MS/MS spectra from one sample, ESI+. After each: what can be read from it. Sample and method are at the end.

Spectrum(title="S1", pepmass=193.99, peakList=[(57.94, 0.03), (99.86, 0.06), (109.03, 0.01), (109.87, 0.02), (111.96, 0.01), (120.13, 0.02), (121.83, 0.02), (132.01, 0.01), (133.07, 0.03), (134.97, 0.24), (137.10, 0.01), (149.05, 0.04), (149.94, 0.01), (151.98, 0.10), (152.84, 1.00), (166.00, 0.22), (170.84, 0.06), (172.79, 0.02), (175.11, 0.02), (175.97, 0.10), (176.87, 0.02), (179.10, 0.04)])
Reads as inorganic or metal-containing ion. (p = 0.65). Eluted at 0.4 min.

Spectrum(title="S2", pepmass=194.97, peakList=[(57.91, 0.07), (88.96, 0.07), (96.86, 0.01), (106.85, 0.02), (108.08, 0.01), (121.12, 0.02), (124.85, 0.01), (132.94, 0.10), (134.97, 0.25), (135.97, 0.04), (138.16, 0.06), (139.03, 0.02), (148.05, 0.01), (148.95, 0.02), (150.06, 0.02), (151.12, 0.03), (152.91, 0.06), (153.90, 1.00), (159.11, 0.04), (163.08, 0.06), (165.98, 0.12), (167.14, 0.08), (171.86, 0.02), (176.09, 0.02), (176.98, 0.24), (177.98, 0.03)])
Reads as inorganic or metal-containing ion. (p = 0.65). Eluted at 0.8 min.

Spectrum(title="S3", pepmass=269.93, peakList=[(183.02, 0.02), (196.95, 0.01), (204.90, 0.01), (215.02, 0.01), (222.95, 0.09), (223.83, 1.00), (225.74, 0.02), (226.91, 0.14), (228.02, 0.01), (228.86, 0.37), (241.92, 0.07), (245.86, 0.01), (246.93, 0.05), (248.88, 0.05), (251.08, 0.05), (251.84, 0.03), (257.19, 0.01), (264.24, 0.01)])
Reads as inorganic or metal-containing ion. (p = 0.65). Eluted at 1.1 min.

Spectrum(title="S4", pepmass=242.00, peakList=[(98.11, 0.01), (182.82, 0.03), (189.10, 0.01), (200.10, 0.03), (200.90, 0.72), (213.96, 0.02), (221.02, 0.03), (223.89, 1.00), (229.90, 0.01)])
Reads as inorganic or metal-containing ion. (p = 0.65). Eluted at 1.2 min.

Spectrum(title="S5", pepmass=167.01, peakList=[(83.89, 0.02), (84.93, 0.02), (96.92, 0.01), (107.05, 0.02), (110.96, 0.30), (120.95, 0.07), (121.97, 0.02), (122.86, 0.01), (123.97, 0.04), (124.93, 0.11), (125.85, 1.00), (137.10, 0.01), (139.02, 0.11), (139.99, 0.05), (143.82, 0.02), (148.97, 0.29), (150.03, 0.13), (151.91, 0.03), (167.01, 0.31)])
Reads as inorganic or metal-containing ion. (p = 0.65). Eluted at 1.4 min.

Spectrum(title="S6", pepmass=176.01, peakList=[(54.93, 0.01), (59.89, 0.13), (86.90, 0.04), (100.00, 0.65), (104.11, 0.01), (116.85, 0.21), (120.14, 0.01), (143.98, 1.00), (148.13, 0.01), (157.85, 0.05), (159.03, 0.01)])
Reads as inorganic or metal-containing ion. (p = 0.65). Eluted at 1.7 min.

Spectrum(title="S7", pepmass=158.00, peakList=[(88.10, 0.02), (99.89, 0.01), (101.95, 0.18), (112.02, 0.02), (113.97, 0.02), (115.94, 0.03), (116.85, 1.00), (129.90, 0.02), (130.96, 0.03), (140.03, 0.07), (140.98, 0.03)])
Reads as inorganic or metal-containing ion. (p = 0.65). Eluted at 2.3 min.

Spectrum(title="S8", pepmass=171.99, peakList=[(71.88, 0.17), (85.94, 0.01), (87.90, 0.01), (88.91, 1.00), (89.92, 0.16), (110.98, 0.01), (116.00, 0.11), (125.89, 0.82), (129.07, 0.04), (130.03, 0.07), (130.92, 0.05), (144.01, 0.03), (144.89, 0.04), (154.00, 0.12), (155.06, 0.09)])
Reads as inorganic or metal-containing ion. (p = 0.65). Eluted at 2.7 min.

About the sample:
Source given for the study: sea water
Instrument: TSQ Vantage (Thermo Scientific)
Sample: material: surface seawater; setting: coastal bay, surface water; method: reverse phase LC, TSQ Vantage SRM, ESI
Title: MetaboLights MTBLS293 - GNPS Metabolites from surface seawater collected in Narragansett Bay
